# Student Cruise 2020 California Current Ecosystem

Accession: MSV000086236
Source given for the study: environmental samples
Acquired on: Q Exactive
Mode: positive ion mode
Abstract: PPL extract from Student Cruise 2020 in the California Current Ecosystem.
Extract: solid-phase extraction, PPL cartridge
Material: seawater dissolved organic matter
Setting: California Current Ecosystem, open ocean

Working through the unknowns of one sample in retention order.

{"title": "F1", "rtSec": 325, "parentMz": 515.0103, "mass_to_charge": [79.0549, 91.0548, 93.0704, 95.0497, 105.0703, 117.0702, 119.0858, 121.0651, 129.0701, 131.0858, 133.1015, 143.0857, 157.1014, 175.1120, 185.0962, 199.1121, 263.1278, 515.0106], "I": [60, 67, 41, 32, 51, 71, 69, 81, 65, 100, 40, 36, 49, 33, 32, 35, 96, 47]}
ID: By mass alone: 157.1014 C12H13+, 143.0857 C11H11+, 131.0858 C10H11+, 129.0701 C10H9+, 121.0651 C8H9O+, 119.0858 C9H11+, 117.0702 C9H9+, 105.0703 C8H9+, 95.0497 C6H7O+, 93.0704 C7H9+, 91.0548 C7H7+, 79.0549 C6H7+. Often a marker: 91.0548 (benzyl or tropylium); isomers are possible.

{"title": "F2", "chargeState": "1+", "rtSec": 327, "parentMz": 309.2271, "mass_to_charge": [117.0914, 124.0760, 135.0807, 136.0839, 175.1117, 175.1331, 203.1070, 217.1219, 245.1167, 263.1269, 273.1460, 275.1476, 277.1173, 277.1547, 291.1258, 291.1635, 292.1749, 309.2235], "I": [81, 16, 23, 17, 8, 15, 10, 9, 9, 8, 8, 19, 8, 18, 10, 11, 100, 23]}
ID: C15H33O6+; most likely C15H32O6 as [M+H]+. No structure assigned. Some main peaks are unassigned, so the spectrum may be mixed.

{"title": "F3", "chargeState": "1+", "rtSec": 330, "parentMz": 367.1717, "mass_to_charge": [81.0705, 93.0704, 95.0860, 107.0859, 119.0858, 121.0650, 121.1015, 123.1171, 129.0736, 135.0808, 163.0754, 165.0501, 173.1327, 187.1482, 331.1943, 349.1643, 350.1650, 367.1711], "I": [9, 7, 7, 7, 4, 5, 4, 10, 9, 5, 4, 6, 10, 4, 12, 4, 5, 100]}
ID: By mass alone: 173.1327 C13H17+, 135.0808 C9H11O+, 123.1171 C9H15+, 121.1015 C9H13+, 121.0650 C8H9O+, 119.0858 C9H11+, 107.0859 C8H11+, 95.0860 C7H11+, 93.0704 C7H9+, 81.0705 C6H9+.

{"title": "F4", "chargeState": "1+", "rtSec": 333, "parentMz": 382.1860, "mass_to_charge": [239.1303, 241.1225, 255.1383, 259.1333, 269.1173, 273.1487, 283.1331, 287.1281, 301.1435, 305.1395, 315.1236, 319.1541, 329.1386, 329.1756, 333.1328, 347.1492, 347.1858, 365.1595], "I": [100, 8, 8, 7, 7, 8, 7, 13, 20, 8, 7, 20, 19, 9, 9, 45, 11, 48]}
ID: C19H28NO7+; most likely C19H24O7 as [M+NH4]+. No structure assigned.

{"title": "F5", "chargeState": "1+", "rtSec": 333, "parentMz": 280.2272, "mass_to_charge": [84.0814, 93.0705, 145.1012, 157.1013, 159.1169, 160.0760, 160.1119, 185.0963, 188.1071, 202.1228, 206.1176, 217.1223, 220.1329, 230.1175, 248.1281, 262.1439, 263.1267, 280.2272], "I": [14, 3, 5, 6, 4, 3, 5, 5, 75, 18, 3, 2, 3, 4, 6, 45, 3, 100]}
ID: By mass alone: 84.0814 C5H10N+. Often a marker: 84.0814 (lysine or pipecolate immonium); isomers are possible.

{"title": "F6", "chargeState": "1+", "rtSec": 336, "parentMz": 422.2902, "mass_to_charge": [93.0704, 119.0859, 176.1426, 194.1542, 216.1747, 341.1762, 344.2574, 359.1504, 360.2901, 362.2694, 369.1733, 386.2702, 387.1447, 387.1873, 404.2810, 405.1565, 405.2047, 422.2917], "I": [2, 2, 2, 16, 3, 2, 2, 2, 2, 3, 2, 4, 3, 4, 19, 5, 3, 100], "ann": ["C7H9+", "C9H11+", "", "C12H20NO+", "C15H22N+", "", "", "", "C23H38NO2+ (loss of CH2O3)", "C22H36NO3+ (loss of C2H4O2)", "", "C24H36NO3+ (loss of 2 H2O)", "", "", "C24H38NO4+ (loss of H2O)", "", "", "C24H40NO5+ precursor"]}
ID: C24H40NO5+; most likely C24H39NO5 as [M+H]+. No structure assigned.

{"title": "F7", "chargeState": "1+", "rtSec": 337, "parentMz": 286.2166, "mass_to_charge": [104.0711, 111.0811, 133.0889, 146.0966, 147.1046, 158.0963, 160.1120, 165.0912, 190.0857, 191.1069, 205.1225, 212.1647, 223.1335, 251.1281, 254.1353, 256.2061, 269.1383, 286.2166], "I": [1, 2, 6, 19, 3, 2, 1, 2, 1, 1, 1, 1, 1, 3, 1, 3, 3, 100], "ann": ["", "C7H11O+", "", "C10H12N+", "C10H13N+•", "C11H12N+", "C11H14N+", "", "", "", "", "", "", "", "", "C18H26N+ (loss of CH2O)", "", "C19H28NO+ precursor"]}
ID: Ion formula probably C19H28NO+.

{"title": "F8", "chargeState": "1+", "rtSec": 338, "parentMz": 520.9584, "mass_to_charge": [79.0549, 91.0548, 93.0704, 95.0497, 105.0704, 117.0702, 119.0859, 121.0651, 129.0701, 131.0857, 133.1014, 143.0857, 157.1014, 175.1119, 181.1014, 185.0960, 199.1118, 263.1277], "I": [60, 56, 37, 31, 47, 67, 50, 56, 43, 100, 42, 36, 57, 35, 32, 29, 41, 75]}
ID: By mass alone: 157.1014 C12H13+, 143.0857 C11H11+, 131.0857 C10H11+, 129.0701 C10H9+, 121.0651 C8H9O+, 119.0859 C9H11+, 117.0702 C9H9+, 105.0704 C8H9+, 95.0497 C6H7O+, 93.0704 C7H9+, 91.0548 C7H7+, 79.0549 C6H7+. Often a marker: 91.0548 (benzyl or tropylium); isomers are possible.

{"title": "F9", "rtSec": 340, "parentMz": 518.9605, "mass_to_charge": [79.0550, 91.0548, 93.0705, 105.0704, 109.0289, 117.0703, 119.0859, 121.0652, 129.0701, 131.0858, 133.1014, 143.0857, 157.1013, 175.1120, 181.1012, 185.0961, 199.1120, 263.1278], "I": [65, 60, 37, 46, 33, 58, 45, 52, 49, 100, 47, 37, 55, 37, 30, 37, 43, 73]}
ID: By mass alone: 157.1013 C12H13+, 143.0857 C11H11+, 131.0858 C10H11+, 129.0701 C10H9+, 121.0652 C8H9O+, 119.0859 C9H11+, 117.0703 C9H9+, 109.0289 C6H5O2+, 105.0704 C8H9+, 93.0705 C7H9+, 91.0548 C7H7+, 79.0550 C6H7+. Often a marker: 91.0548 (benzyl or tropylium); isomers are possible.

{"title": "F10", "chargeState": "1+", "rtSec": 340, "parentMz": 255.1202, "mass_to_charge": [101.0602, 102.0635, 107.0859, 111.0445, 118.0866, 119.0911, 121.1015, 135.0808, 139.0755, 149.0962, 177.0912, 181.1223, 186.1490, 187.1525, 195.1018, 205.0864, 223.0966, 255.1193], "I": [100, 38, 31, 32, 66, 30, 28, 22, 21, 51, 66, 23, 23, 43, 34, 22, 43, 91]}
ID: By mass alone: 118.0866 C5H12NO2+, 101.0602 C5H9O2+.

{"title": "F11", "chargeState": "1+", "rtSec": 342, "parentMz": 424.1966, "mass_to_charge": [95.0497, 105.0705, 152.0708, 283.1337, 297.1491, 325.1437, 329.1396, 343.1544, 347.1505, 357.1333, 361.1656, 371.1490, 371.1876, 389.1571, 389.1976, 406.2163, 407.1701, 424.1951], "I": [13, 13, 25, 14, 14, 13, 20, 27, 13, 13, 24, 30, 21, 55, 16, 100, 63, 13], "ann": ["C6H7O+", "C8H9+", "C8H10NO2+", "C18H19O3+", "C19H21O3+", "C20H21O4+ (loss of CH9NO4)", "C19H21O5+ (loss of C2H9NO3)", "C20H23O5+ (loss of CH7NO3)", "C19H23O6+ (loss of C2H7NO2)", "", "C20H25O6+ (loss of CH5NO2)", "", "", "", "", "", "", "C21H30NO8+ precursor"]}
ID: Ion formula C21H30NO8+; adduct and structure open.

{"title": "F12", "chargeState": "1+", "rtSec": 343, "parentMz": 400.2485, "mass_to_charge": [117.0553, 190.1591, 200.1434, 214.1593, 215.1668, 245.1171, 259.1335, 287.1283, 301.1437, 305.1384, 319.1533, 333.1337, 337.1641, 347.1485, 351.1430, 365.1595, 383.1706, 400.2481], "I": [4, 13, 9, 5, 20, 3, 4, 5, 3, 6, 7, 5, 5, 9, 7, 16, 9, 100], "ann": ["C5H9O3+", "C13H20N+", "C14H18N+", "C15H20N+", "C15H21N+•", "", "C16H19O3+", "C17H19O4+", "C18H21O4+ (loss of C6H13N)", "", "", "", "", "", "", "", "", "C24H34NO4+ precursor"]}
ID: Ion formula probably C24H34NO4+. This scan alone may not settle the call.

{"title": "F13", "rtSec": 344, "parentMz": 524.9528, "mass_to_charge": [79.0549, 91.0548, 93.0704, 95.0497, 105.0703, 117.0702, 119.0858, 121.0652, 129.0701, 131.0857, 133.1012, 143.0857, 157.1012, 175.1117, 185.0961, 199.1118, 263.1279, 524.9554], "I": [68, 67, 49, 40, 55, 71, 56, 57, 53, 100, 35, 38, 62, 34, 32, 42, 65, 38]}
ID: By mass alone: 157.1012 C12H13+, 143.0857 C11H11+, 131.0857 C10H11+, 129.0701 C10H9+, 121.0652 C8H9O+, 119.0858 C9H11+, 117.0702 C9H9+, 105.0703 C8H9+, 95.0497 C6H7O+, 93.0704 C7H9+, 91.0548 C7H7+, 79.0549 C6H7+. Often a marker: 91.0548 (benzyl or tropylium); isomers are possible.

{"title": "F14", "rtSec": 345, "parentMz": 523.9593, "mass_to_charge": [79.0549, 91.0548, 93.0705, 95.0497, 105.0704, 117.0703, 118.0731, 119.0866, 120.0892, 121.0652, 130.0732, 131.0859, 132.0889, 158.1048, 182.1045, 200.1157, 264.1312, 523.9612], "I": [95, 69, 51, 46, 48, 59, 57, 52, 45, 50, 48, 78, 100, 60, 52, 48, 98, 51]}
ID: By mass alone: 131.0859 C10H11+, 121.0652 C8H9O+, 117.0703 C9H9+, 105.0704 C8H9+, 95.0497 C6H7O+, 93.0705 C7H9+, 91.0548 C7H7+, 79.0549 C6H7+. Often a marker: 91.0548 (benzyl or tropylium); isomers are possible.

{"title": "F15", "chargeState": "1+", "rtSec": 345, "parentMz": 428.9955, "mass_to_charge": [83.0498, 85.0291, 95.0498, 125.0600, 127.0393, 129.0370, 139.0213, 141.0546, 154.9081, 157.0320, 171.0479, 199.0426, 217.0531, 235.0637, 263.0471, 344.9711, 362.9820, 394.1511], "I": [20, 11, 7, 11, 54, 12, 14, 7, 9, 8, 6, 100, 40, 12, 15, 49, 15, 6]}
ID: By mass alone: 127.0393 C6H7O3+, 125.0600 C7H9O2+, 95.0498 C6H7O+, 85.0291 C4H5O2+, 83.0498 C5H7O+.
